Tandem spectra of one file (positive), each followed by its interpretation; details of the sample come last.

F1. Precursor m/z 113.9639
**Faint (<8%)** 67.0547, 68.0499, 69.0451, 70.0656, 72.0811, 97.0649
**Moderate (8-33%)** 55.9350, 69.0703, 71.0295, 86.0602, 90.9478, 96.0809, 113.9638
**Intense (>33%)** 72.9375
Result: Probably not a sample metabolite as such: iron adduct ion, FeC2H4NO+. (p = 0.97). Elutes at 76 s.

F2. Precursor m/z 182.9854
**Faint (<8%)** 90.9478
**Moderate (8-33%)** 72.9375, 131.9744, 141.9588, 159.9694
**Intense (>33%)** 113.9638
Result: Reads as inorganic or metal-containing ion. (p = 0.80). Elutes at 76 s.

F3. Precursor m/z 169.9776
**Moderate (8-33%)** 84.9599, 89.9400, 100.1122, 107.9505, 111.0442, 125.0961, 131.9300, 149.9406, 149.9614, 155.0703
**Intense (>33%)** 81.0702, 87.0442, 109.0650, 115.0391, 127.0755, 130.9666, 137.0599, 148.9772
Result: Reads as inorganic or metal-containing ion. This scan alone may not settle the call. (p = 0.78). Elutes at 76 s.

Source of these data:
Organism or sample type: Mus musculus
Mass spectrometer: Q Exactive
Method: C18 positive mode DDA Q Exactive
Material: serum
Data set: Maternal Infant Mouse Antibiotics
Keywords: antibiotics, milk
